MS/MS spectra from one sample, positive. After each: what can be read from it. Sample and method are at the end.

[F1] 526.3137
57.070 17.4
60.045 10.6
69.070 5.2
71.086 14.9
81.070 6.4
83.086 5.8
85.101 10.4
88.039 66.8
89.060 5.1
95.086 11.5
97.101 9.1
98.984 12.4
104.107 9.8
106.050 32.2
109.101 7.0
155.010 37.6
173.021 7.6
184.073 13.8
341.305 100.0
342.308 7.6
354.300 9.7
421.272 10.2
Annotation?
Tentatively the lipid LPS 18:0 (C24H48NO9P, [M+H]+). Observed at 464 s.
Peak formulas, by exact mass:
57.070: C4H9+
60.045: C2H6NO+
69.070: C5H9+
71.086: C5H11+
81.070: C6H9+
83.086: C6H11+
85.101: C6H13+
88.039: C3H6NO2+
89.060: C4H9O2+
95.086: C7H11+
97.101: C7H13+
98.984: H4O4P+
104.107: C5H14NO+
106.050: C3H8NO3+
109.101: C8H13+
155.010: C3H8O5P+
173.021: C3H10O6P+
184.073: C5H15NO4P+
341.305: C21H41O3+
354.300: C21H40NO3+
421.272: C21H42O6P+

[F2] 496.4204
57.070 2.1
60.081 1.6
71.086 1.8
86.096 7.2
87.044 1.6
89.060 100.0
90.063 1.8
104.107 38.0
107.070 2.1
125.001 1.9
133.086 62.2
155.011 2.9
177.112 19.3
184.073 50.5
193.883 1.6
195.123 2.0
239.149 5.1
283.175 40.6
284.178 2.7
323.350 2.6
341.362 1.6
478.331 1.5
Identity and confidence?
Small ions: 133.086 C6H13O3+, 104.107 C5H14NO+, 89.060 C4H9O2+, 86.096 C5H12N+. Commonly read as 133.086 (polyethylene glycol unit), 104.107 (choline), 89.060 (polyethylene glycol unit), though other structures fit. Observed at 464 s.

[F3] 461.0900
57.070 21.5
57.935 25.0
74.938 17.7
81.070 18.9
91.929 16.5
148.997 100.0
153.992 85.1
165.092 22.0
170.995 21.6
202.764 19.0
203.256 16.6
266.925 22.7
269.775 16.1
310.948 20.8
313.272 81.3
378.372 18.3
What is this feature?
Small ions: 165.092 C10H13O2+, 81.070 C6H9+, 57.070 C4H9+. Observed at 466 s.

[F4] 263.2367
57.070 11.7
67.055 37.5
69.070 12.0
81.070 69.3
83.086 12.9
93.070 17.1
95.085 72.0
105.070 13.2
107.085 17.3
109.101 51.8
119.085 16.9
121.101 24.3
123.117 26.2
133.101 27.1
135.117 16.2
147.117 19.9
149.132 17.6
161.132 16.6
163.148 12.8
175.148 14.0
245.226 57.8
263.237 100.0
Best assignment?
Composition C18H31O+; not identified further. Class: Fatty Acyls. Observed at 467 s.
Peak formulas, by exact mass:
57.070: C4H9+
67.055: C5H7+
69.070: C5H9+
81.070: C6H9+
83.086: C6H11+
93.070: C7H9+
95.085: C7H11+
105.070: C8H9+
107.085: C8H11+
109.101: C8H13+
119.085: C9H11+
121.101: C9H13+
123.117: C9H15+
133.101: C10H13+
135.117: C10H15+
147.117: C11H15+
149.132: C11H17+
161.132: C12H17+
163.148: C12H19+
175.148: C13H19+ (loss of C5H12O)
245.226: C18H29+ (loss of H2O)
263.237: C18H31O+ (precursor)

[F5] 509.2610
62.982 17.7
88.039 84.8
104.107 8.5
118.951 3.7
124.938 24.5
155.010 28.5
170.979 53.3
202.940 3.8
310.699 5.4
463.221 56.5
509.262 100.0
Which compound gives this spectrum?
Precursor loses C2H6O to 463.221. Small ions: 104.107 C5H14NO+, 88.039 C3H6NO2+. Observed at 468 s.

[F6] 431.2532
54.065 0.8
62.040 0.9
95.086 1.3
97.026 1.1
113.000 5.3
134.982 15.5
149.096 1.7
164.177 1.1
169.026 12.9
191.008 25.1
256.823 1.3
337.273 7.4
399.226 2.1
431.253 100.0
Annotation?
Ion formula probably C20H41NaO6P+. Observed at 469 s.
Structure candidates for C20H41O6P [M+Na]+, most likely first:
CCCCCCCCCCCCCCCC1OCC(COP(=O)(O)OC)O1 (in silico) (0.13)
other (0.87)
Peak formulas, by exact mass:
95.086: C7H11+
97.026: C3H6NaO2+
134.982: CH5NaO4P+
149.096: C10H13O+
191.008: C4H9NaO5P+
337.273: C19H38NaO3+ (loss of CH3O3P)
399.226: C19H37NaO5P+ (loss of CH4O)
431.253: C20H41NaO6P+ (precursor)

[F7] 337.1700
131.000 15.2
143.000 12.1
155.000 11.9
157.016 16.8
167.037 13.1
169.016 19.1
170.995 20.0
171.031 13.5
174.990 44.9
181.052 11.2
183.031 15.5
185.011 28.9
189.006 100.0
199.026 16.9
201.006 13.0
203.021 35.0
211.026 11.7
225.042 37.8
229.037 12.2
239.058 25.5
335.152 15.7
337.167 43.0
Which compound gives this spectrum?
Reads as nickel adduct ion (NiC15H35O2S+). Observed at 469 s.

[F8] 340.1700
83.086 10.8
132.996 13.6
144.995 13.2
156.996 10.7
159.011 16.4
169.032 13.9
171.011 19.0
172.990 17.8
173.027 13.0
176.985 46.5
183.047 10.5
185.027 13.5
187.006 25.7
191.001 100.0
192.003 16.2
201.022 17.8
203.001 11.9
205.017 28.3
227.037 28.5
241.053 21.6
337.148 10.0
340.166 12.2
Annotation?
Small ions: 83.086 C6H11+. Observed at 470 s.

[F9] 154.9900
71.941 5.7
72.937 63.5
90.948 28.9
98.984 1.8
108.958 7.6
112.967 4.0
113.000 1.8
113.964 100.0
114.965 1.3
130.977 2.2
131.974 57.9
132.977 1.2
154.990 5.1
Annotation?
Likely inorganic or metal-containing ion. Observed at 472 s.

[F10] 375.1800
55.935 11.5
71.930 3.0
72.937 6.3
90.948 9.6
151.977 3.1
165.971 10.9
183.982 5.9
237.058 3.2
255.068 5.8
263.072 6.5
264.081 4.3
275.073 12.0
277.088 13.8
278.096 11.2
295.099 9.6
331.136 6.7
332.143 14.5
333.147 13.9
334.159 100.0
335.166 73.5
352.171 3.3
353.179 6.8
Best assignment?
Ion formula probably C22H23N4O2+. A better scan would help confirm this. Some main peaks are unassigned, so the spectrum may be mixed. Observed at 472 s.

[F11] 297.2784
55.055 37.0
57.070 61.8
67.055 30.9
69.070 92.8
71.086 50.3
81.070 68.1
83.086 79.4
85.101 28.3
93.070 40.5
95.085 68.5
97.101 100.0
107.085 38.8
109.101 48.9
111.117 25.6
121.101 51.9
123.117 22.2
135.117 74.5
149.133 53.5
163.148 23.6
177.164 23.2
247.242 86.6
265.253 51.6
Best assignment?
Tentatively the lipid FA 18:1 methyl ester (C19H36O2, [M+H]+). Observed at 472 s.
Peak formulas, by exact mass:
55.055: C4H7+
57.070: C4H9+
67.055: C5H7+
69.070: C5H9+
71.086: C5H11+
81.070: C6H9+
83.086: C6H11+
85.101: C6H13+
93.070: C7H9+
95.085: C7H11+
97.101: C7H13+
107.085: C8H11+
109.101: C8H13+
111.117: C8H15+
121.101: C9H13+
123.117: C9H15+
135.117: C10H15+
149.133: C11H17+
163.148: C12H19+
247.242: C18H31+ (loss of CH6O2)
265.253: C18H33O+ (loss of CH4O)

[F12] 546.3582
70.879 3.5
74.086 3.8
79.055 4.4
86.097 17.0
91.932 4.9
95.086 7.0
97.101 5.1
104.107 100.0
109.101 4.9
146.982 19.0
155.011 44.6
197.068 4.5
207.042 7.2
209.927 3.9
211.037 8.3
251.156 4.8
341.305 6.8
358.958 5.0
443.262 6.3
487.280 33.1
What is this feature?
Small ions: 104.107 C5H14NO+, 97.101 C7H13+, 95.086 C7H11+, 86.097 C5H12N+. Commonly read as 104.107 (choline), 86.097 (leucine or isoleucine immonium), though other structures fit. Observed at 473 s.

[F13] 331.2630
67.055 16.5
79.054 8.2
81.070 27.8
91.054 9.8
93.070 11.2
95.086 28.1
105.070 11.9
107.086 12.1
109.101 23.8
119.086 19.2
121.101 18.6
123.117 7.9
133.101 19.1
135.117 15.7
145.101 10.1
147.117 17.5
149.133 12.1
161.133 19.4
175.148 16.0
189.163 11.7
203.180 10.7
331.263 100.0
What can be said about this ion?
Tentatively the lipid FA 22:4;O (C22H36O3, [M+H-H2O]+). Observed at 473 s.
Peak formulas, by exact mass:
67.055: C5H7+
79.054: C6H7+
81.070: C6H9+
91.054: C7H7+
93.070: C7H9+
95.086: C7H11+
105.070: C8H9+
107.086: C8H11+
109.101: C8H13+
119.086: C9H11+
121.101: C9H13+
123.117: C9H15+
133.101: C10H13+
135.117: C10H15+
145.101: C11H13+
147.117: C11H15+
149.133: C11H17+
161.133: C12H17+
175.148: C13H19+
189.163: C14H21+
203.180: C15H23+
331.263: C22H35O2+ (precursor)

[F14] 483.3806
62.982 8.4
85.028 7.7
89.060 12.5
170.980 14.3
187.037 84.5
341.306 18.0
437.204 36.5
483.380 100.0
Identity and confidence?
Ion formula probably C30H52NaO3+. A better scan would help confirm this. Observed at 474 s.
Peak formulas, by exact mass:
85.028: C4H5O2+
187.037: C9H8NaO3+
341.306: C21H41O3+
483.380: C30H52NaO3+ (precursor)

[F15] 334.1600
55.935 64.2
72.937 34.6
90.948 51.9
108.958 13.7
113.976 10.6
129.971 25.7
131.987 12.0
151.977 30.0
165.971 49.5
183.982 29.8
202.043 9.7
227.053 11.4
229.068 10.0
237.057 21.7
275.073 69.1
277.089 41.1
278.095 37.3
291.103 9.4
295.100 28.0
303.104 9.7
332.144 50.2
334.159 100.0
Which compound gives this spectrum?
Reads as iron adduct ion (FeC15H33NOCl+). Observed at 474 s.

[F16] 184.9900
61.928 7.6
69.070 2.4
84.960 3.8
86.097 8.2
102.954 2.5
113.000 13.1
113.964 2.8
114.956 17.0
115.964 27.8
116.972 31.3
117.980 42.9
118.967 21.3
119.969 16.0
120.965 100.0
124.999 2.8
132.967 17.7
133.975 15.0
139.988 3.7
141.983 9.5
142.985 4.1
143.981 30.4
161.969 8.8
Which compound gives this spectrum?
Likely inorganic or metal-containing ion. Observed at 475 s.

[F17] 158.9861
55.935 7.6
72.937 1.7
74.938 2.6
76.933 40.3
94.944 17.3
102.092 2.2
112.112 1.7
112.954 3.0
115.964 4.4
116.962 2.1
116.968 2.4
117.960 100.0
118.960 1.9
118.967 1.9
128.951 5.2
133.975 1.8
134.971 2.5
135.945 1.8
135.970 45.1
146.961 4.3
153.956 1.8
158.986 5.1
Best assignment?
Likely inorganic or metal-containing ion. Observed at 475 s.

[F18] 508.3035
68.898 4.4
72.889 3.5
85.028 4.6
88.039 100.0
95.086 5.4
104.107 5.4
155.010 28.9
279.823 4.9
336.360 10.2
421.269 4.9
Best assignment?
Ion formula probably C24H47NO8P+. Observed at 475 s.
Peak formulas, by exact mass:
85.028: C4H5O2+
88.039: C3H6NO2+
95.086: C7H11+
104.107: C5H14NO+
155.010: C3H8O5P+

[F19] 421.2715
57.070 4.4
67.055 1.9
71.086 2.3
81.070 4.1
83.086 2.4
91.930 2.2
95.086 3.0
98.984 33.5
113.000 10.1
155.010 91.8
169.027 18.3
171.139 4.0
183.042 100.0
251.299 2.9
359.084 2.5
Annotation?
Ion formula probably C21H42O6P+. Observed at 476 s.
Peak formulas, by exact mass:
57.070: C4H9+
81.070: C6H9+
98.984: H4O4P+
113.000: CH6O4P+
155.010: C3H8O5P+
169.027: C4H10O5P+
183.042: C5H12O5P+

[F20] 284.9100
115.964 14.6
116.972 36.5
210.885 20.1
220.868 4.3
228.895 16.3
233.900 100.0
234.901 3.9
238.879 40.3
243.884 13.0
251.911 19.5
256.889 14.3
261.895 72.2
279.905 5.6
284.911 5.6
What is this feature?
Likely inorganic or metal-containing ion. Observed at 476 s.

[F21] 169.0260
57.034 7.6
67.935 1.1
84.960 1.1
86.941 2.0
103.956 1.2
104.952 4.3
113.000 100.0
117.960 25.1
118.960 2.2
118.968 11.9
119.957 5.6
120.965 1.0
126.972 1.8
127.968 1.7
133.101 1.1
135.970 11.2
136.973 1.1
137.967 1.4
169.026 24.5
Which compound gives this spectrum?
Ion C4H10O5P+, likely [M+H]+ of C4H9O5P; structure open. Class: Organic phosphoric acids and derivatives. A better scan would help confirm this. Observed at 477 s.
Structure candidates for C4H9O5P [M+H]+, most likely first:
methyl oxiran-2-ylmethyl hydrogen phosphate, COP(=O)(O)OCC1CO1 (0.12)
COP1(=O)OCC(O)CO1 (0.03)
other (0.85)
Peak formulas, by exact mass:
57.034: C3H5O+
113.000: CH6O4P+ (loss of C3H4O)
169.026: C4H10O5P+ (precursor)

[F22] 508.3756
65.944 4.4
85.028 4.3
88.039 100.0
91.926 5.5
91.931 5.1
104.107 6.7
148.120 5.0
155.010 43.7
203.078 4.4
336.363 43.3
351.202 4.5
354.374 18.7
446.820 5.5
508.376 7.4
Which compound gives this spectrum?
Tentatively the lipid LPE O-21:1 (C26H54NO6P, [M+H]+). Observed at 478 s.
Peak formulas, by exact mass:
85.028: C4H5O2+
88.039: C3H6NO2+
104.107: C5H14NO+
155.010: C3H8O5P+
336.363: C23H46N+
354.374: C23H48NO+
508.376: C26H55NO6P+ (precursor)

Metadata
Sample origin: Mus musculus
MS platform: Q Exactive
Study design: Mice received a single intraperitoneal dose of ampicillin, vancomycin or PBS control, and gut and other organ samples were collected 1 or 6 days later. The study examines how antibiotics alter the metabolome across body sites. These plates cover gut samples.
Extract: methanol-water (1:1)
Method: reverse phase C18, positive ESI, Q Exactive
Study: ABX 3D Mouse Plates 1-16
Repository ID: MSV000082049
